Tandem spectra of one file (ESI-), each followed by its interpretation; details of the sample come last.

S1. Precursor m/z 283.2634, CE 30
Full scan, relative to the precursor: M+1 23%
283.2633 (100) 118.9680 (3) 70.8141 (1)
Composition C18H35O2-; not identified further. This scan alone may not settle the call. Eluted at 751 s.

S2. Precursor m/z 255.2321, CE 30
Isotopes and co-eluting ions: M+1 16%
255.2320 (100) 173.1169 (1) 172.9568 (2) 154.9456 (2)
Ion formula probably C16H31O2-. Eluted at 730 s.

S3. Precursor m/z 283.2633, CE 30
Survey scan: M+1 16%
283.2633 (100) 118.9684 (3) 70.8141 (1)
Composition C18H35O2-; not identified further. This scan alone may not settle the call. Eluted at 727 s.

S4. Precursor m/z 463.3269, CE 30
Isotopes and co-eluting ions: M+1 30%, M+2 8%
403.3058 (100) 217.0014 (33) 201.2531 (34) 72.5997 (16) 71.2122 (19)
Ion formula probably C24H47O8-. This scan alone may not settle the call. Some main peaks are unassigned, so the spectrum may be mixed. Eluted at 745 s.

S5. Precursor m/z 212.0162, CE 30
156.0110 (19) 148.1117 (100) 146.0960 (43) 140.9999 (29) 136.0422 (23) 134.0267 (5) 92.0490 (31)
No formula scored well. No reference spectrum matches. The spectrum may be mixed. Eluted at 715 s.

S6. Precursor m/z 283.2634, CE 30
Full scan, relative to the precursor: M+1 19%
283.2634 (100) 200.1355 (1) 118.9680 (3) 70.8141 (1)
Composition C18H35O2-; not identified further. This scan alone may not settle the call. Eluted at 725 s.

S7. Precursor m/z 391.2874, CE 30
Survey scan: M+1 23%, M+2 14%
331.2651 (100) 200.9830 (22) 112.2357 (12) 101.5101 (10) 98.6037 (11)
Ion formula probably C21H43O4S-. This scan alone may not settle the call. Eluted at 746 s.
Assigned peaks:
- 331.2651 = C19H39O2S- (C2H4O2 lost)

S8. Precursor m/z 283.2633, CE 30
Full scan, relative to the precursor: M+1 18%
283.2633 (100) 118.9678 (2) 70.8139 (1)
Composition C18H35O2-; not identified further. This scan alone may not settle the call. Eluted at 740 s.

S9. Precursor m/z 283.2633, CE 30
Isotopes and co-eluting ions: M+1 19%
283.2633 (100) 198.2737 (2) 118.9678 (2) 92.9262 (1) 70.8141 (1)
Composition C18H35O2-; not identified further. Eluted at 746 s.

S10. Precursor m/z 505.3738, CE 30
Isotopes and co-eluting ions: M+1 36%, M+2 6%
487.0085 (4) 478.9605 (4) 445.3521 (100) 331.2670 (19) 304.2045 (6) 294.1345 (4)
Composition C27H53O8-; not identified further. This scan alone may not settle the call. Eluted at 710 s.
Assigned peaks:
- 445.3521 = C25H49O6- (C2H4O2 lost)

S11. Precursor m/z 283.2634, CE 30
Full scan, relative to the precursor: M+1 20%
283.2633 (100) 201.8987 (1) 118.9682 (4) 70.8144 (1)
Composition C18H35O2-; not identified further. This scan alone may not settle the call. Eluted at 722 s.

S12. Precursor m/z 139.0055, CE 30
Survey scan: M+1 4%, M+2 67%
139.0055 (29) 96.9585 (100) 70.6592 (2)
Likely formula C3H8O4S ([M-H]-, ion C3H7O4S-). Likely class: Organic sulfuric acids and derivatives. This scan alone may not settle the call. Eluted at 744 s.
Possible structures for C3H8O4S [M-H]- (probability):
- propan-2-yl hydrogen sulfate, CC(C)OS(=O)(=O)O, p=24%
- propyl hydrogen sulfate, CCCOS(=O)(=O)O, p=17%
- something else, p=59%
Assigned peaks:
- 96.9585 = HO4S- (C3H6 lost)
- 139.0055 = precursor

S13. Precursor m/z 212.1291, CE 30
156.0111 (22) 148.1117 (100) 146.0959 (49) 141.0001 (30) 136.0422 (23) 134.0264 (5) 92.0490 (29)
Tentative formulas, best first: C11H18NO3- (56% of fragment height). If right, neutral C11H19NO3, [M-H]-. Assuming C11H18NO3-: main product ions: 148.1117 C10H14N-, 146.0959 C10H12N-, 92.0490 C6H6N-. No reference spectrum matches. The spectrum may be mixed. Eluted at 712 s.

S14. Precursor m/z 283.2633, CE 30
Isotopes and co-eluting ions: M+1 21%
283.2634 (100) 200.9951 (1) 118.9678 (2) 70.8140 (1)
Composition C18H35O2-; not identified further. This scan alone may not settle the call. Eluted at 738 s.

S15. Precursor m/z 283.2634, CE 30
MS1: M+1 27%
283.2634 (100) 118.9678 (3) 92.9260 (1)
Composition C18H35O2-; not identified further. Eluted at 733 s.

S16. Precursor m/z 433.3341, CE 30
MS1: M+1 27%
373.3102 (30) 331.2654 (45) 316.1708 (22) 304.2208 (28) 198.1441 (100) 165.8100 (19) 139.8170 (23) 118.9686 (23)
Tentative formulas, best first: C24H49O4S- (48% of fragment height). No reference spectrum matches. Eluted at 734 s.

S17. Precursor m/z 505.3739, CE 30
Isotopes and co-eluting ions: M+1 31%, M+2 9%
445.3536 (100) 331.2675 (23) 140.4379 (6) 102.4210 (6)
Ion formula probably C27H53O8-. This scan alone may not settle the call. Eluted at 746 s.

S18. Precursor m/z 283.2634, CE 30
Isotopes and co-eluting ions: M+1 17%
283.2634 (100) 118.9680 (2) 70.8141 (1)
Composition C18H35O2-; not identified further. This scan alone may not settle the call. Eluted at 743 s.

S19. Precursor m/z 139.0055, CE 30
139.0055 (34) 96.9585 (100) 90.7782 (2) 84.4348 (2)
Likely formula C3H8O4S ([M-H]-, ion C3H7O4S-). Likely class: Organic sulfuric acids and derivatives. This scan alone may not settle the call. Eluted at 750 s.
Possible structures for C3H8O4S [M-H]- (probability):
- propan-2-yl hydrogen sulfate, CC(C)OS(=O)(=O)O, p=24%
- propyl hydrogen sulfate, CCCOS(=O)(=O)O, p=17%
- something else, p=59%
Assigned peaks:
- 96.9585 = HO4S- (C3H6 lost)
- 139.0055 = precursor

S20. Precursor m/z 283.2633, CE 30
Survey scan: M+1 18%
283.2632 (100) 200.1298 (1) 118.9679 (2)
Composition C18H35O2-; not identified further. This scan alone may not settle the call. Eluted at 730 s.

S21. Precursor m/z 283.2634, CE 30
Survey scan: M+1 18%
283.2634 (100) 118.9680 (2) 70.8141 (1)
Composition C18H35O2-; not identified further. This scan alone may not settle the call. Eluted at 735 s.

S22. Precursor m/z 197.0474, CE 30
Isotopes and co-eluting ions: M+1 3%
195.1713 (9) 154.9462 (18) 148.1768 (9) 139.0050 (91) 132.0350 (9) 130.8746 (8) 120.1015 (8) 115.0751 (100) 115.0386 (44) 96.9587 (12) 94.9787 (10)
No formula scored well. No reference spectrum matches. Eluted at 744 s.

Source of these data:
Sample origin: Homo sapiens
Acquired on: Thermo Q Exactive Plus Orbitrap
Sample metadata: time: time point 4; method: CSH, negative mode; material: jejunum lumen supernatant; factor: Time point 4
Title: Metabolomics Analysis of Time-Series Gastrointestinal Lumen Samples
